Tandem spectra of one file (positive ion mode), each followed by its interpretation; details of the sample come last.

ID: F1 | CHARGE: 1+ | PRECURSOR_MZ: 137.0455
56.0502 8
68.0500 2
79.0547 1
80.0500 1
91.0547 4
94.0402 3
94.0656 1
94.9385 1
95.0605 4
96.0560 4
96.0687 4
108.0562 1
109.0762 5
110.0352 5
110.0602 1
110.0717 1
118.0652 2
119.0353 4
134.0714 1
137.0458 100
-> Ion C5H5N4O+, likely [M+H]+ of C5H4N4O; structure open. Eluted at 237 s.

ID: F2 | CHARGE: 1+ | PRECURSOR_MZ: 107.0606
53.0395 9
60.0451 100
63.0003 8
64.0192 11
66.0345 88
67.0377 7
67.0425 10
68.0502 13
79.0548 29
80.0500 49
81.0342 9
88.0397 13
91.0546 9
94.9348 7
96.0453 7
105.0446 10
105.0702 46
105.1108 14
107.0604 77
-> Composition C6H7N2+; not identified further. May be an in-source fragment. Eluted at 248 s.

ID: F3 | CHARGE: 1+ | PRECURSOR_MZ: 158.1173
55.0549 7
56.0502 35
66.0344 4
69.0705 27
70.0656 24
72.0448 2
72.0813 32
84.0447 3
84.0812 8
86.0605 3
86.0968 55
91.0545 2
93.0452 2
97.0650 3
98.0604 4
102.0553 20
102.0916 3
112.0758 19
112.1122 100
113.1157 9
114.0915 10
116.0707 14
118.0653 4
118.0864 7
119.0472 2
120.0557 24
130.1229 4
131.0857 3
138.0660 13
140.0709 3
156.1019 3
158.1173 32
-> Ion C8H16NO2+, likely [M+H]+ of C8H15NO2; structure open. Confidence 0.84. Eluted at 242 s.
Peak assignments: 55.0549 = C4H7+; 56.0502 = C3H6N+; 69.0705 = C5H9+; 70.0656 = C4H8N+; 72.0813 = C4H10N+; 84.0812 = C5H10N+; 86.0968 = C5H12N+; 102.0553 = C4H8NO2+; 112.0758 = C6H10NO+; 112.1122 = C7H14N+; 114.0915 = C6H12NO+; 116.0707 = C5H10NO2+; 118.0864 = C5H12NO2+; 130.1229 = C7H16NO+; 158.1173 = precursor
Possible structures for C8H15NO2 [M+H]+ (probability): 12% 2-(ethenylamino)-4-methylpentanoic acid, C=CNC(CC(C)C)C(=O)O; 4% 2-methyl-4-(2-methylpropyl)-1,3-oxazolidin-5-one, CC(C)CC1NC(C)OC1=O; 84% none of these

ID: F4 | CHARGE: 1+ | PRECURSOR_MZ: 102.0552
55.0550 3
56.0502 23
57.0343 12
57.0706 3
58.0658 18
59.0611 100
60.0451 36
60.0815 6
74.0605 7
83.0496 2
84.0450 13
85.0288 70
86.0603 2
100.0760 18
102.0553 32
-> Ion C4H8NO2+, likely [M+H]+ of C4H7NO2; structure open. Confidence 0.72. Eluted at 234 s.
Peak assignments: 56.0502 = C3H6N+; 57.0343 = C3H5O+; 58.0658 = C3H8N+; 60.0451 = C2H6NO+; 74.0605 = C3H8NO+; 84.0450 = C4H6NO+; 85.0288 = C4H5O2+; 102.0553 = precursor
Possible structures for C4H7NO2 [M+H]+ (probability): 36% Acetoacetamide, CC(=O)CC(N)=O; 64% none of these

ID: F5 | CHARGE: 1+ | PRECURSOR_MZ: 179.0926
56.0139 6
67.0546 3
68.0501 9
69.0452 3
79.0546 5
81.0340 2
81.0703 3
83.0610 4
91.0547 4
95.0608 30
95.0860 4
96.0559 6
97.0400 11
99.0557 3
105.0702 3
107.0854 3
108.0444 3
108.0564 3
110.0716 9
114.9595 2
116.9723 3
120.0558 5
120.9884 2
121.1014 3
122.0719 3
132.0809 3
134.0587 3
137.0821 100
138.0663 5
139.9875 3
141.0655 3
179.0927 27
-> Ion formula probably C8H11N4O+. Confidence 0.57. Eluted at 234 s.
Peak assignments: 56.0139 = C2H2NO+; 68.0501 = C4H6N+; 79.0546 = C6H7+; 83.0610 = C4H7N2+; 95.0608 = C5H7N2+; 96.0559 = C4H6N3+; 97.0400 = C4H5N2O+; 110.0716 = C5H8N3+; 120.0558 = C6H6N3+; 137.0821 = C6H9N4+; 138.0663 = C6H8N3O+; 179.0927 = precursor
Possible structures for C8H10N4O [M+H]+ (probability): 8% 5-methyl-3-[(5-methylpyrazol-1-yl)methyl]-1,2,4-oxadiazole, Cc1nc(Cn2nccc2C)no1; 6% 5-methyl-3-[(4-methylpyrazol-1-yl)methyl]-1,2,4-oxadiazole, Cc1cnn(Cc2noc(C)n2)c1; 6% 5-methyl-3-[(3-methylpyrazol-1-yl)methyl]-1,2,4-oxadiazole, Cc1ccn(Cc2noc(C)n2)n1; 80% none of these

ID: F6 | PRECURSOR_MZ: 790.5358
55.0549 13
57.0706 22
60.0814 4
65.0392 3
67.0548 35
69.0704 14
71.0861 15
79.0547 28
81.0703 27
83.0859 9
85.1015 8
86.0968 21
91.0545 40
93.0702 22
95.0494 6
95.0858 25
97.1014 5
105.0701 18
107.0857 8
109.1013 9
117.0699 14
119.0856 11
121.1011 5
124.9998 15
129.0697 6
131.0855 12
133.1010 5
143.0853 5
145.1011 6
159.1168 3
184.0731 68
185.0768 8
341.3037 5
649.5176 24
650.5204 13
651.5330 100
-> Ion formula probably C45H77NO8P+. Confidence 0.58. Eluted at 240 s.
Peak assignments: 55.0549 = C4H7+; 57.0706 = C4H9+; 60.0814 = C3H10N+; 67.0548 = C5H7+; 69.0704 = C5H9+; 71.0861 = C5H11+; 79.0547 = C6H7+; 81.0703 = C6H9+; 83.0859 = C6H11+; 85.1015 = C6H13+; 86.0968 = C5H12N+; 91.0545 = C7H7+; 93.0702 = C7H9+; 95.0494 = C6H7O+; 95.0858 = C7H11+; 97.1014 = C7H13+; 105.0701 = C8H9+; 107.0857 = C8H11+; 109.1013 = C8H13+; 117.0699 = C9H9+; 119.0856 = C9H11+; 121.1011 = C9H13+; 124.9998 = C2H6O4P+; 129.0697 = C10H9+; 131.0855 = C10H11+; 133.1010 = C10H13+; 143.0853 = C11H11+; 145.1011 = C11H13+; 184.0731 = C5H15NO4P+; 341.3037 = C21H41O3+; 651.5330 = C43H71O4+

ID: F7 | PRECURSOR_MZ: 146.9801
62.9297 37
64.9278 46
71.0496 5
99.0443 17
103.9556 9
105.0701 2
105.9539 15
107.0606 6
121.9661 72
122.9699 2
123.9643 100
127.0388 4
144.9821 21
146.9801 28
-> Reads as inorganic or metal-containing ion. Confidence 0.80. Eluted at 238 s.

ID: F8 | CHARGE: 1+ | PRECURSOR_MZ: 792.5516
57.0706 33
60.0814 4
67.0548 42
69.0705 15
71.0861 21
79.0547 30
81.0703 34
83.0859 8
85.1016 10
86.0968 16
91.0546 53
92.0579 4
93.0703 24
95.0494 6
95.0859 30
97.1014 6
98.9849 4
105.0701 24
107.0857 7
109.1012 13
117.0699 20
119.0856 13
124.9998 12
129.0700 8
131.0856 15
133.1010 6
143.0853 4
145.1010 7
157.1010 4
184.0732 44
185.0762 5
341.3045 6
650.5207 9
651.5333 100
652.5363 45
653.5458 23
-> Composition C45H79NO8P+; not identified further. Likely class: Glycerophospholipids. Confidence 0.99. Eluted at 250 s.
Peak assignments: 57.0706 = C4H9+; 67.0548 = C5H7+; 69.0705 = C5H9+; 71.0861 = C5H11+; 79.0547 = C6H7+; 81.0703 = C6H9+; 83.0859 = C6H11+; 85.1016 = C6H13+; 86.0968 = C5H12N+; 91.0546 = C7H7+; 93.0703 = C7H9+; 95.0494 = C6H7O+; 95.0859 = C7H11+; 97.1014 = C7H13+; 98.9849 = H4O4P+; 105.0701 = C8H9+; 107.0857 = C8H11+; 109.1012 = C8H13+; 117.0699 = C9H9+; 119.0856 = C9H11+; 124.9998 = C2H6O4P+; 129.0700 = C10H9+; 131.0856 = C10H11+; 133.1010 = C10H13+; 145.1010 = C11H13+; 157.1010 = C12H13+; 184.0732 = C5H15NO4P+; 341.3045 = C21H41O3+

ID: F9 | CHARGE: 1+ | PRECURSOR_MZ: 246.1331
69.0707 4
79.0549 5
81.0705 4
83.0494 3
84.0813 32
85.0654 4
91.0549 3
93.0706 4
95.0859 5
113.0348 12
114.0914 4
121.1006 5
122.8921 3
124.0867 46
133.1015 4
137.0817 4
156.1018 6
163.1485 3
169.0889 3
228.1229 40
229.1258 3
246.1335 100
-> Ion formula probably C11H20NO5+. This spectrum alone may not be enough to confirm it. Confidence 0.78. Eluted at 250 s.
Peak assignments: 69.0707 = C5H9+; 79.0549 = C6H7+; 81.0705 = C6H9+; 83.0494 = C5H7O+; 84.0813 = C5H10N+; 85.0654 = C5H9O+; 91.0549 = C7H7+; 93.0706 = C7H9+; 95.0859 = C7H11+; 114.0914 = C6H12NO+; 121.1006 = C9H13+; 133.1015 = C10H13+; 137.0817 = C5H13O4+; 156.1018 = C8H14NO2+; 228.1229 = C11H18NO4+; 246.1335 = precursor

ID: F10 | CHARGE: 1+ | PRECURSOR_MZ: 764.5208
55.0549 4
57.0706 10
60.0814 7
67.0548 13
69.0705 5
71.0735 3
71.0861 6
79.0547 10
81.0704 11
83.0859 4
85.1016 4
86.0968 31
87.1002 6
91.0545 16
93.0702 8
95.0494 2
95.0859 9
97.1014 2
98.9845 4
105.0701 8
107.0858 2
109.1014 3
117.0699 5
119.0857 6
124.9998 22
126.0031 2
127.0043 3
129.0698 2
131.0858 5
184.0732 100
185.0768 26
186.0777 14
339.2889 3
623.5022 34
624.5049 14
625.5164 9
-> Ion formula probably C43H75NO8P+. Likely class: Glycerophospholipids. Confidence 0.76. Eluted at 251 s.
Peak assignments: 55.0549 = C4H7+; 57.0706 = C4H9+; 60.0814 = C3H10N+; 67.0548 = C5H7+; 69.0705 = C5H9+; 71.0861 = C5H11+; 79.0547 = C6H7+; 81.0704 = C6H9+; 85.1016 = C6H13+; 86.0968 = C5H12N+; 91.0545 = C7H7+; 93.0702 = C7H9+; 95.0859 = C7H11+; 98.9845 = H4O4P+; 105.0701 = C8H9+; 117.0699 = C9H9+; 119.0857 = C9H11+; 124.9998 = C2H6O4P+; 131.0858 = C10H11+; 184.0732 = C5H15NO4P+

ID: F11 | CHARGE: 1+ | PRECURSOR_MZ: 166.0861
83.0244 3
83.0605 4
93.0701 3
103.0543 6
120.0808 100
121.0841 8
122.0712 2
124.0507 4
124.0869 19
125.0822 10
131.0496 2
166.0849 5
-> [M+H]+ of C9H11NO2, probably Phenylalanine, NC(Cc1ccccc1)C(=O)O. Likely class: Carboxylic acids and derivatives. Confidence 0.89. Eluted at 232 s.
Peak assignments: 103.0543 = C8H7+; 120.0808 = C8H10N+ phenylalanine immonium; 166.0849 = precursor
Possible structures for C9H11NO2 [M+H]+ (probability): 89% Phenylalanine, NC(Cc1ccccc1)C(=O)O; 11% none of these

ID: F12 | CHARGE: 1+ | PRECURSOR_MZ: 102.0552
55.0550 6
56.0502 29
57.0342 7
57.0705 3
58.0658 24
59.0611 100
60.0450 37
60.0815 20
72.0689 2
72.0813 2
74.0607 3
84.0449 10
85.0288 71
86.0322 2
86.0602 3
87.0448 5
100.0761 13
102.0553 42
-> Ion C4H8NO2+, likely [M+H]+ of C4H7NO2; structure open. Confidence 0.72. Eluted at 250 s.
Peak assignments: 56.0502 = C3H6N+; 57.0342 = C3H5O+; 58.0658 = C3H8N+; 60.0450 = C2H6NO+; 84.0449 = C4H6NO+; 85.0288 = C4H5O2+; 102.0553 = precursor
Possible structures for C4H7NO2 [M+H]+ (probability): 19% Acetoacetamide, CC(=O)CC(N)=O; 81% none of these

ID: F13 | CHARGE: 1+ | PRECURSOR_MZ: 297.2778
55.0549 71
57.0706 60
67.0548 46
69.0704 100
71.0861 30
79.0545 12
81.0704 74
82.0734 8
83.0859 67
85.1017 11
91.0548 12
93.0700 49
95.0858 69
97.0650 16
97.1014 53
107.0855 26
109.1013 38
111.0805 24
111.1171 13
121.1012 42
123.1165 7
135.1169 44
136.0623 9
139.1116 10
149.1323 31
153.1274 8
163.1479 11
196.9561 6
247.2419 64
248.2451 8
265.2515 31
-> Tentatively the lipid FA 18:1 methyl ester (C19H36O2, [M+H]+). Confidence 0.64. Eluted at 230 s.
Peak assignments: 55.0549 = C4H7+; 57.0706 = C4H9+; 67.0548 = C5H7+; 69.0704 = C5H9+; 71.0861 = C5H11+; 79.0545 = C6H7+; 81.0704 = C6H9+; 83.0859 = C6H11+; 85.1017 = C6H13+; 91.0548 = C7H7+; 93.0700 = C7H9+; 95.0858 = C7H11+; 97.0650 = C6H9O+; 97.1014 = C7H13+; 107.0855 = C8H11+; 109.1013 = C8H13+; 111.0805 = C7H11O+; 111.1171 = C8H15+; 121.1012 = C9H13+; 123.1165 = C9H15+; 135.1169 = C10H15+; 139.1116 = C9H15O+; 149.1323 = C11H17+; 153.1274 = C10H17O+; 163.1479 = C12H19+; 247.2419 = C18H31+

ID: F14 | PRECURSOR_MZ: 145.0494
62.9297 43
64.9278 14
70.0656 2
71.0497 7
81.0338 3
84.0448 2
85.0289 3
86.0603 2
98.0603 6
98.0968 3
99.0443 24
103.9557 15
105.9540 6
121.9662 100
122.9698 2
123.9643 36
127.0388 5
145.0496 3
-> Composition C6H9O4+; not identified further. Much of the strong signal is not assigned to this ion. Eluted at 238 s.

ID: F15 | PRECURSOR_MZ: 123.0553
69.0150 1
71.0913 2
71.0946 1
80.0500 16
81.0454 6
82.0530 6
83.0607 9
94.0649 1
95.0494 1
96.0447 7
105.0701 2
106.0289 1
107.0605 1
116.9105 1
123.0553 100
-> [M+H]+ of C6H6N2O, probably Nicotinamide, NC(=O)c1cccnc1. Likely class: Pyridines and derivatives. Confidence 0.86. Eluted at 231 s.
Peak assignments: 80.0500 = C5H6N+; 81.0454 = C4H5N2+; 96.0447 = C5H6NO+; 106.0289 = C6H4NO+; 123.0553 = precursor
Possible structures for C6H6N2O [M+H]+ (probability): 86% Nicotinamide, NC(=O)c1cccnc1; 14% none of these

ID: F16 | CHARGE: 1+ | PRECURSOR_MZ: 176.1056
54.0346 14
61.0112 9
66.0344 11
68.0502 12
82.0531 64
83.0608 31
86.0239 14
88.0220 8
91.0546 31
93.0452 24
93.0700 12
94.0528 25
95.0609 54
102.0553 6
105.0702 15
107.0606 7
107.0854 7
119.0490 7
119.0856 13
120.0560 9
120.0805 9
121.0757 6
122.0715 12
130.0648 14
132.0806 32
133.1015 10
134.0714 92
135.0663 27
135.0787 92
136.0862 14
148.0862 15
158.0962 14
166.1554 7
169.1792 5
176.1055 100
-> Neutral losses: H2O to 158.0962, HNCO to 133.1015, C2H6O to 130.0648. Small ions: 158.0962 C11H12N+, 134.0714 C7H8N3+, 133.1015 C10H13+, 132.0806 C9H10N+, 130.0648 C9H8N+, 121.0757 C7H9N2+, 120.0805 C8H10N+, 119.0856 C9H11+, 107.0854 C8H11+, 107.0606 C6H7N2+, 105.0702 C8H9+, 93.0700 C7H9+, 91.0546 C7H7+, 68.0502 C4H6N+, 66.0344 C4H4N+, 54.0346 C3H4N+. Often a marker: 91.0546 (benzyl or tropylium); isomers are possible. Eluted at 251 s.

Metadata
Source: Mus musculus
Instrument: Q Exactive Plus
Study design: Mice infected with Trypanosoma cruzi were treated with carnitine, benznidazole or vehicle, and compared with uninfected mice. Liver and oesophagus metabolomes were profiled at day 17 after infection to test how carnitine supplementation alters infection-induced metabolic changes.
Treatment: infected, benznidazole
Material: liver
Strain: C3H/HeJ
Time: 17 days after infection
Method: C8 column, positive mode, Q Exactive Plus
Health: acute Chagas disease
Title: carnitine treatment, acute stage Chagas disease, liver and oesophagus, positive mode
